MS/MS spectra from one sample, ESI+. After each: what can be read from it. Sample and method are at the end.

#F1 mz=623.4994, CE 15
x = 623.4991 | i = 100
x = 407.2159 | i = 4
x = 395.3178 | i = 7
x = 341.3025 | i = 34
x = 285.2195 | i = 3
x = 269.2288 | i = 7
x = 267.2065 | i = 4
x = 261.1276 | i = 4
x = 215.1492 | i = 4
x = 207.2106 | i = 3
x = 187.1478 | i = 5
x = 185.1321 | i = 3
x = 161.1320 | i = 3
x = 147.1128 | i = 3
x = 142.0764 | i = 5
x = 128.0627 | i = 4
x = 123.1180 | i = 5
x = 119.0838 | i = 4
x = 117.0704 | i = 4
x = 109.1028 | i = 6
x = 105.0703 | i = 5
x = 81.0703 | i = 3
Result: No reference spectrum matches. Candidate ion formulas, none certain: C36H67N2O6+ (85% of fragment height). Retention 12.7 min.

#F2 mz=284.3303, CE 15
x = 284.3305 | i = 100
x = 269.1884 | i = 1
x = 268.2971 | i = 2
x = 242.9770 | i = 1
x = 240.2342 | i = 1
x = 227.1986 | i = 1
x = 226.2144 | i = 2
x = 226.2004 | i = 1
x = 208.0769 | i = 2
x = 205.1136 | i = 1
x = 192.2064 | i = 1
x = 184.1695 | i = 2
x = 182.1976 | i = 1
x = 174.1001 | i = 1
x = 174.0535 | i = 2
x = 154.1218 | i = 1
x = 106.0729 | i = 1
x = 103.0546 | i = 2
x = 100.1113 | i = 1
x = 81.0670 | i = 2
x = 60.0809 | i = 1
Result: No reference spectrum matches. No formula scored well. Retention 12.7 min.

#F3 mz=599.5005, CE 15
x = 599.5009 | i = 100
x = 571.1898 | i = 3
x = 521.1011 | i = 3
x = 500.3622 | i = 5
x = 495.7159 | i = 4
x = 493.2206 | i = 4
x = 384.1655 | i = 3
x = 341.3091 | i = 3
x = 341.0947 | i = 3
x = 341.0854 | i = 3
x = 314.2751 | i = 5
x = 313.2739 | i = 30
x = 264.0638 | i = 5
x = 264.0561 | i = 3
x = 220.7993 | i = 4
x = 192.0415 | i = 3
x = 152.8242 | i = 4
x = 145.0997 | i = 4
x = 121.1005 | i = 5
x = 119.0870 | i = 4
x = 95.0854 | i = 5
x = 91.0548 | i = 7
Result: Best ion formula, uncertain: C37H68NaO4+. Another ion of the same compound would help confirm this. Retention 12.7 min.

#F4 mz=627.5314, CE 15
x = 627.5313 | i = 100 | annotation = C41H71O4+ (precursor)
x = 343.3132 | i = 4
x = 342.3069 | i = 13
x = 341.3042 | i = 46 | annotation = C21H41O3+
x = 299.2375 | i = 2 | annotation = C21H31O+
x = 269.2276 | i = 4 | annotation = C20H29+
x = 203.1772 | i = 5 | annotation = C15H23+
x = 201.1621 | i = 3 | annotation = C15H21+
x = 171.1195 | i = 7
x = 145.1013 | i = 7 | annotation = C11H13+
x = 133.1022 | i = 4 | annotation = C10H13+
x = 131.0854 | i = 5 | annotation = C10H11+
x = 123.0798 | i = 3 | annotation = C8H11O+
x = 117.0689 | i = 3 | annotation = C9H9+
x = 107.0876 | i = 3
x = 105.0697 | i = 6 | annotation = C8H9+
x = 93.0698 | i = 4 | annotation = C7H9+
x = 91.0540 | i = 10 | annotation = C7H7+
x = 83.0865 | i = 4 | annotation = C6H11+
x = 81.0709 | i = 2 | annotation = C6H9+
x = 67.0552 | i = 3 | annotation = C5H7+
x = 57.0706 | i = 3 | annotation = C4H9+
Result: Best ion formula, uncertain: C41H71O4+. Retention 12.8 min.

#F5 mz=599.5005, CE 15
x = 599.5013 | i = 100 | annotation = C37H68NaO4+ (precursor)
x = 434.1638 | i = 2
x = 367.2854 | i = 5 | annotation = C22H39O4+
x = 341.0923 | i = 5
x = 322.2802 | i = 3
x = 314.2763 | i = 9
x = 313.2715 | i = 37 | annotation = C19H37O3+
x = 264.0621 | i = 7
x = 261.1213 | i = 2
x = 192.0439 | i = 3
x = 186.2283 | i = 3
x = 173.1307 | i = 2
x = 161.0951 | i = 2 | annotation = C11H13O+
x = 145.1032 | i = 2
x = 133.0998 | i = 3
x = 119.0846 | i = 6 | annotation = C9H11+
x = 117.0690 | i = 4 | annotation = C9H9+
x = 107.0842 | i = 5
x = 95.0868 | i = 6 | annotation = C7H11+
x = 91.0542 | i = 7 | annotation = C7H7+
x = 79.0540 | i = 4 | annotation = C6H7+
x = 71.0859 | i = 2 | annotation = C5H11+
Result: Best ion formula, uncertain: C37H68NaO4+. Another ion of the same compound would help confirm this. Confidence 0.81. Retention 12.7 min.

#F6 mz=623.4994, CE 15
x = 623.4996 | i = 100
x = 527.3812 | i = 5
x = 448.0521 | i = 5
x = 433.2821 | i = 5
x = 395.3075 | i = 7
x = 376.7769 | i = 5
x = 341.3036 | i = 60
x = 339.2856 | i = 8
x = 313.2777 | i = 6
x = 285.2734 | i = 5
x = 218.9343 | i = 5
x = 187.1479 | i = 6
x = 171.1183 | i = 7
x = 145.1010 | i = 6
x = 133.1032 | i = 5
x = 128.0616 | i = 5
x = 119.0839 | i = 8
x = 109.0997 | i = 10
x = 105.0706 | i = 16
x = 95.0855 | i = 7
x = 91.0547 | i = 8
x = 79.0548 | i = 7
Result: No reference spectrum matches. No formula scored well. Retention 12.7 min.

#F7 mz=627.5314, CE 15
x = 627.5323 | i = 100 | annotation = C41H71O4+ (precursor)
x = 587.3557 | i = 4
x = 574.6729 | i = 4
x = 543.7067 | i = 4
x = 512.3624 | i = 3
x = 396.3181 | i = 4
x = 358.1735 | i = 3
x = 342.3083 | i = 11
x = 341.3033 | i = 59 | annotation = C21H41O3+
x = 237.2831 | i = 6
x = 227.1828 | i = 4
x = 203.1770 | i = 3 | annotation = C15H23+
x = 174.8468 | i = 6
x = 171.1165 | i = 3 | annotation = C13H15+
x = 162.1331 | i = 3
x = 143.0868 | i = 8 | annotation = C11H11+
x = 121.1006 | i = 3 | annotation = C9H13+
x = 117.0717 | i = 3
x = 107.0858 | i = 3 | annotation = C8H11+
x = 105.0696 | i = 8 | annotation = C8H9+
x = 91.0555 | i = 12 | annotation = C7H7+
x = 81.0700 | i = 7 | annotation = C6H9+
Result: Best ion formula, uncertain: C41H71O4+. A better scan would help confirm this. Confidence 0.72. Retention 12.8 min.

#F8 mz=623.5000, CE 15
x = 623.4992 | i = 100 | annotation = C39H68NaO4+ (precursor)
x = 562.6302 | i = 4
x = 527.3867 | i = 4
x = 429.4433 | i = 3
x = 393.3543 | i = 8 | annotation = C29H45+
x = 342.3040 | i = 5
x = 341.3042 | i = 38 | annotation = C21H41O3+
x = 339.2929 | i = 4
x = 313.2733 | i = 4 | annotation = C19H37O3+
x = 274.1981 | i = 4
x = 267.2155 | i = 6
x = 201.1638 | i = 4 | annotation = C15H21+
x = 199.1490 | i = 5 | annotation = C15H19+
x = 171.1165 | i = 5 | annotation = C13H15+
x = 169.1025 | i = 4 | annotation = C13H13+
x = 147.1145 | i = 4
x = 145.1015 | i = 6 | annotation = C11H13+
x = 131.0845 | i = 8
x = 119.0842 | i = 10
x = 105.0686 | i = 4
x = 93.0699 | i = 4 | annotation = C7H9+
x = 91.0527 | i = 5
Result: Best ion formula, uncertain: C39H68NaO4+. Another ion of the same compound would help confirm this. Confidence 0.56. Retention 12.8 min.

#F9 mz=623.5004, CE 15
x = 623.5000 | i = 100 | annotation = C39H68NaO4+ (precursor)
x = 374.8141 | i = 5
x = 341.3040 | i = 36 | annotation = C21H41O3+
x = 201.1635 | i = 4 | annotation = C15H21+
x = 185.1349 | i = 4
x = 173.1308 | i = 4
x = 171.1160 | i = 5 | annotation = C13H15+
x = 163.1492 | i = 4 | annotation = C12H19+
x = 161.1334 | i = 4 | annotation = C12H17+
x = 155.0844 | i = 5
x = 145.1025 | i = 11
x = 144.0866 | i = 5
x = 143.0834 | i = 6
x = 142.0787 | i = 4
x = 131.0848 | i = 9 | annotation = C10H11+
x = 119.0855 | i = 4 | annotation = C9H11+
x = 117.0689 | i = 6
x = 105.0690 | i = 4 | annotation = C8H9+
x = 95.0858 | i = 6 | annotation = C7H11+
x = 93.0704 | i = 5 | annotation = C7H9+
x = 91.0538 | i = 12 | annotation = C7H7+
x = 67.0542 | i = 5 | annotation = C5H7+
Result: Best ion formula, uncertain: C39H68NaO4+. Another ion of the same compound would help confirm this. Confidence 0.67. Retention 12.7 min.

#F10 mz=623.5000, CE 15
x = 623.5000 | i = 100 | annotation = C39H68NaO4+ (precursor)
x = 525.3604 | i = 3
x = 395.3168 | i = 5 | annotation = C24H43O4+
x = 343.2653 | i = 3 | annotation = C23H35O2+
x = 341.3033 | i = 36 | annotation = C21H41O3+
x = 299.3044 | i = 4
x = 261.1263 | i = 3
x = 240.1844 | i = 5
x = 203.1795 | i = 3 | annotation = C15H23+
x = 197.1360 | i = 3
x = 171.1184 | i = 4
x = 159.1162 | i = 3 | annotation = C12H15+
x = 143.0851 | i = 6 | annotation = C11H11+
x = 133.0980 | i = 4
x = 119.0848 | i = 5 | annotation = C9H11+
x = 117.0685 | i = 6
x = 109.1031 | i = 5
x = 95.0859 | i = 5 | annotation = C7H11+
x = 91.0552 | i = 5 | annotation = C7H7+
x = 81.0700 | i = 9 | annotation = C6H9+
x = 79.0548 | i = 4 | annotation = C6H7+
x = 69.0691 | i = 3 | annotation = C5H9+
Result: Best ion formula, uncertain: C39H68NaO4+. Another ion of the same compound would help confirm this. Confidence 0.56. Retention 12.8 min.

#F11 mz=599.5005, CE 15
x = 599.5020 | i = 100 | annotation = C37H68NaO4+ (precursor)
x = 514.4767 | i = 3
x = 500.3555 | i = 3
x = 386.0860 | i = 2
x = 314.2743 | i = 12
x = 313.2730 | i = 46 | annotation = C19H37O3+
x = 245.2278 | i = 2 | annotation = C18H29+
x = 238.2247 | i = 3
x = 203.1772 | i = 3
x = 185.1335 | i = 3 | annotation = C14H17+
x = 157.1023 | i = 4 | annotation = C12H13+
x = 147.1170 | i = 2 | annotation = C11H15+
x = 133.1018 | i = 5 | annotation = C10H13+
x = 131.0859 | i = 3 | annotation = C10H11+
x = 119.0856 | i = 5 | annotation = C9H11+
x = 117.0681 | i = 4
x = 109.1005 | i = 4 | annotation = C8H13+
x = 107.0864 | i = 3 | annotation = C8H11+
x = 105.0695 | i = 6 | annotation = C8H9+
x = 95.0873 | i = 8
x = 93.0706 | i = 5 | annotation = C7H9+
x = 91.0541 | i = 4 | annotation = C7H7+
Result: Best ion formula, uncertain: C37H68NaO4+. Another ion of the same compound would help confirm this. Confidence 0.79. Retention 12.8 min.

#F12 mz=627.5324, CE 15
x = 627.5333 | i = 100 | annotation = C41H71O4+ (precursor)
x = 592.8641 | i = 3
x = 558.0496 | i = 3
x = 556.6413 | i = 3
x = 453.3545 | i = 2
x = 395.3138 | i = 4 | annotation = C24H43O4+
x = 342.3085 | i = 11
x = 341.3037 | i = 48 | annotation = C21H41O3+
x = 300.0483 | i = 3
x = 284.2117 | i = 3
x = 269.2268 | i = 4 | annotation = C20H29+
x = 243.2104 | i = 3 | annotation = C18H27+
x = 133.1018 | i = 2 | annotation = C10H13+
x = 128.0612 | i = 4
x = 119.0831 | i = 4 | annotation = C9H11+
x = 117.0713 | i = 4 | annotation = C9H9+
x = 105.0698 | i = 6 | annotation = C8H9+
x = 97.0637 | i = 3 | annotation = C6H9O+
x = 95.0887 | i = 2
x = 95.0832 | i = 5
x = 91.0518 | i = 3
x = 81.0704 | i = 4 | annotation = C6H9+
Result: Best ion formula, uncertain: C41H71O4+. Retention 12.7 min.

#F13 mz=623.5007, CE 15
x = 623.5013 | i = 100 | annotation = C39H68NaO4+ (precursor)
x = 527.3895 | i = 3
x = 512.6168 | i = 5
x = 489.1744 | i = 3
x = 341.3027 | i = 18 | annotation = C21H41O3+
x = 341.2491 | i = 6 | annotation = C23H33O2+
x = 285.1244 | i = 3
x = 255.1721 | i = 4
x = 189.1688 | i = 3
x = 143.0840 | i = 4
x = 131.0854 | i = 3 | annotation = C10H11+
x = 129.0725 | i = 3
x = 121.1007 | i = 4 | annotation = C9H13+
x = 120.0879 | i = 3
x = 119.0871 | i = 3
x = 119.0834 | i = 3
x = 117.0689 | i = 8
x = 93.0718 | i = 3
x = 92.0600 | i = 3
x = 91.0539 | i = 11 | annotation = C7H7+
x = 81.0700 | i = 3 | annotation = C6H9+
x = 69.0689 | i = 3 | annotation = C5H9+
Result: Best ion formula, uncertain: C39H68NaO4+. Another ion of the same compound would help confirm this. Confidence 0.55. Retention 12.8 min.

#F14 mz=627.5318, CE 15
x = 627.5316 | i = 100 | annotation = C41H71O4+ (precursor)
x = 439.2345 | i = 2
x = 437.3338 | i = 2
x = 399.2547 | i = 3
x = 395.3192 | i = 3
x = 383.3330 | i = 2 | annotation = C27H43O+
x = 343.3046 | i = 2
x = 342.3056 | i = 7
x = 341.3042 | i = 39 | annotation = C21H41O3+
x = 300.7357 | i = 2
x = 287.2374 | i = 3 | annotation = C20H31O+
x = 271.1966 | i = 3
x = 204.1795 | i = 2
x = 203.1795 | i = 3 | annotation = C15H23+
x = 171.1166 | i = 2 | annotation = C13H15+
x = 159.1162 | i = 3 | annotation = C12H15+
x = 128.0660 | i = 2
x = 119.0858 | i = 8 | annotation = C9H11+
x = 117.0700 | i = 3 | annotation = C9H9+
x = 105.0701 | i = 5 | annotation = C8H9+
x = 97.1039 | i = 2
x = 81.0695 | i = 3 | annotation = C6H9+
Result: Best ion formula, uncertain: C41H71O4+. A better scan would help confirm this. Confidence 0.72. Retention 12.8 min.

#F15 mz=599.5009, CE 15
x = 599.4991 | i = 100 | annotation = C37H68NaO4+ (precursor)
x = 565.2857 | i = 9
x = 501.3698 | i = 3
x = 500.3465 | i = 5
x = 386.3385 | i = 3
x = 367.2847 | i = 5
x = 341.0909 | i = 8
x = 313.2719 | i = 48 | annotation = C19H37O3+
x = 269.2230 | i = 5
x = 264.0532 | i = 6
x = 263.2359 | i = 3
x = 203.1813 | i = 4
x = 192.0403 | i = 10
x = 180.0767 | i = 4
x = 157.0993 | i = 4
x = 145.0919 | i = 3
x = 133.1014 | i = 6 | annotation = C10H13+
x = 123.1165 | i = 3 | annotation = C9H15+
x = 119.0859 | i = 4 | annotation = C9H11+
x = 109.1018 | i = 8 | annotation = C8H13+
x = 93.0714 | i = 3 | annotation = C7H9+
x = 81.0695 | i = 4 | annotation = C6H9+
Result: Best ion formula, uncertain: C37H68NaO4+. Another ion of the same compound would help confirm this. Confidence 0.81. Retention 12.7 min.

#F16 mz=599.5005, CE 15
x = 599.5027 | i = 100 | annotation = C37H68NaO4+ (precursor)
x = 555.7552 | i = 3
x = 537.0064 | i = 3
x = 489.4864 | i = 3
x = 409.2908 | i = 5
x = 314.2751 | i = 8
x = 313.2731 | i = 50 | annotation = C19H37O3+
x = 273.8918 | i = 3
x = 269.2232 | i = 3
x = 204.1842 | i = 4
x = 203.1770 | i = 8
x = 196.1708 | i = 3
x = 147.1177 | i = 5 | annotation = C11H15+
x = 133.1028 | i = 13
x = 119.0849 | i = 5 | annotation = C9H11+
x = 117.0698 | i = 4 | annotation = C9H9+
x = 109.0998 | i = 5
x = 95.0850 | i = 4 | annotation = C7H11+
x = 93.0708 | i = 8 | annotation = C7H9+
x = 91.0547 | i = 5 | annotation = C7H7+
x = 81.0724 | i = 5
x = 77.0381 | i = 3 | annotation = C6H5+
Result: Best ion formula, uncertain: C37H68NaO4+. Another ion of the same compound would help confirm this. Confidence 0.79. Retention 12.8 min.

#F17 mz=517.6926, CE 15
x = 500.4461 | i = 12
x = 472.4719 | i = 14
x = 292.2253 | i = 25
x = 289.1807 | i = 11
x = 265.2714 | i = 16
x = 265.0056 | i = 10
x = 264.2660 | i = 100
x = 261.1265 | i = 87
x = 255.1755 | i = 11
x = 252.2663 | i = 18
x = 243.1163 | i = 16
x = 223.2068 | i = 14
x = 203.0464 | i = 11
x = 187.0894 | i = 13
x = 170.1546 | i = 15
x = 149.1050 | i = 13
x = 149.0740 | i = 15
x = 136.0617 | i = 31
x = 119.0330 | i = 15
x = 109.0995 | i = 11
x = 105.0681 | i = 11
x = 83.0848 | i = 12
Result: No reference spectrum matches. No formula scored well. Retention 12.7 min.

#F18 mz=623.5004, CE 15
x = 623.5014 | i = 100 | annotation = C39H68NaO4+ (precursor)
x = 433.2821 | i = 3
x = 427.0038 | i = 4
x = 341.3044 | i = 42 | annotation = C21H41O3+
x = 339.2922 | i = 6
x = 337.2775 | i = 3
x = 313.2742 | i = 12 | annotation = C19H37O3+
x = 241.1610 | i = 4
x = 197.1308 | i = 3
x = 133.0992 | i = 7
x = 131.0885 | i = 8
x = 131.0844 | i = 4
x = 129.0671 | i = 4
x = 119.0853 | i = 5 | annotation = C9H11+
x = 117.0695 | i = 4 | annotation = C9H9+
x = 109.0994 | i = 5
x = 107.0844 | i = 4
x = 105.0719 | i = 4
x = 95.0860 | i = 7 | annotation = C7H11+
x = 91.0533 | i = 4
x = 81.0693 | i = 7 | annotation = C6H9+
x = 79.0542 | i = 3 | annotation = C6H7+
Result: Best ion formula, uncertain: C39H68NaO4+. Another ion of the same compound would help confirm this. Confidence 0.57. Retention 12.7 min.

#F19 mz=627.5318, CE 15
x = 627.5311 | i = 100 | annotation = C41H71O4+ (precursor)
x = 617.3369 | i = 2
x = 584.5913 | i = 2
x = 568.3653 | i = 3
x = 558.7254 | i = 3
x = 554.5754 | i = 4
x = 432.3092 | i = 2
x = 342.3086 | i = 16
x = 341.3036 | i = 43 | annotation = C21H41O3+
x = 335.7661 | i = 4
x = 269.2232 | i = 5 | annotation = C20H29+
x = 257.9341 | i = 4
x = 177.1098 | i = 3
x = 173.1353 | i = 2
x = 171.1162 | i = 2 | annotation = C13H15+
x = 143.0862 | i = 3 | annotation = C11H11+
x = 133.1011 | i = 4 | annotation = C10H13+
x = 132.0877 | i = 3
x = 131.0853 | i = 3 | annotation = C10H11+
x = 118.0723 | i = 2
x = 95.0849 | i = 3 | annotation = C7H11+
x = 91.0546 | i = 12 | annotation = C7H7+
Result: Best ion formula, uncertain: C41H71O4+. Retention 12.7 min.

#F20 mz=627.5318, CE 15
x = 627.5311 | i = 100 | annotation = C41H71O4+ (precursor)
x = 395.3092 | i = 4 | annotation = C24H43O4+
x = 365.1688 | i = 2
x = 343.3127 | i = 4
x = 343.2648 | i = 3 | annotation = C23H35O2+
x = 342.3065 | i = 18
x = 341.3029 | i = 31 | annotation = C21H41O3+
x = 287.2317 | i = 3
x = 285.2822 | i = 4
x = 269.2229 | i = 2 | annotation = C20H29+
x = 201.1594 | i = 2
x = 186.1305 | i = 2
x = 180.8310 | i = 4
x = 161.1344 | i = 3
x = 143.0857 | i = 3 | annotation = C11H11+
x = 135.1152 | i = 4 | annotation = C10H15+
x = 131.0865 | i = 4 | annotation = C10H11+
x = 121.1029 | i = 3
x = 105.0695 | i = 6 | annotation = C8H9+
x = 93.0698 | i = 5 | annotation = C7H9+
x = 91.0528 | i = 4 | annotation = C7H7+
x = 81.0703 | i = 5 | annotation = C6H9+
Result: Best ion formula, uncertain: C41H71O4+. Confidence 0.54. Retention 12.8 min.

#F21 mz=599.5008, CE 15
x = 599.5008 | i = 100 | annotation = C37H68NaO4+ (precursor)
x = 524.7219 | i = 4
x = 371.2260 | i = 6
x = 314.2740 | i = 10
x = 313.2739 | i = 31 | annotation = C19H37O3+
x = 269.2264 | i = 3 | annotation = C20H29+
x = 264.0602 | i = 4
x = 263.2342 | i = 5
x = 192.0400 | i = 3
x = 147.1134 | i = 4
x = 145.1019 | i = 4 | annotation = C11H13+
x = 133.0987 | i = 4
x = 129.0691 | i = 3 | annotation = C10H9+
x = 121.0988 | i = 3
x = 119.0859 | i = 5 | annotation = C9H11+
x = 117.0684 | i = 3
x = 109.1026 | i = 4 | annotation = C8H13+
x = 105.0692 | i = 5 | annotation = C8H9+
x = 97.1006 | i = 3 | annotation = C7H13+
x = 95.0853 | i = 5 | annotation = C7H11+
x = 91.0532 | i = 4
x = 79.0538 | i = 3 | annotation = C6H7+
Result: Best ion formula, uncertain: C37H68NaO4+. Another ion of the same compound would help confirm this. Confidence 0.71. Retention 12.8 min.

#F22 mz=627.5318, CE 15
x = 627.5326 | i = 100 | annotation = C41H71O4+ (precursor)
x = 395.3253 | i = 3 | annotation = C28H43O+
x = 356.7644 | i = 2
x = 342.3108 | i = 6
x = 342.3041 | i = 14
x = 341.3033 | i = 49 | annotation = C21H41O3+
x = 269.2288 | i = 5
x = 264.2697 | i = 3
x = 203.1783 | i = 3 | annotation = C15H23+
x = 183.1161 | i = 4 | annotation = C14H15+
x = 179.1046 | i = 3 | annotation = C11H15O2+
x = 159.1153 | i = 4 | annotation = C12H15+
x = 145.0984 | i = 6
x = 144.0901 | i = 3
x = 133.1016 | i = 8 | annotation = C10H13+
x = 129.0708 | i = 3 | annotation = C10H9+
x = 121.0996 | i = 3 | annotation = C9H13+
x = 119.0858 | i = 7 | annotation = C9H11+
x = 107.0859 | i = 2 | annotation = C8H11+
x = 105.0706 | i = 2 | annotation = C8H9+
x = 93.0708 | i = 5 | annotation = C7H9+
x = 91.0534 | i = 12 | annotation = C7H7+
Result: Best ion formula, uncertain: C41H71O4+. Retention 12.7 min.

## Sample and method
Acquired on: Waters SYNAPT G2-S
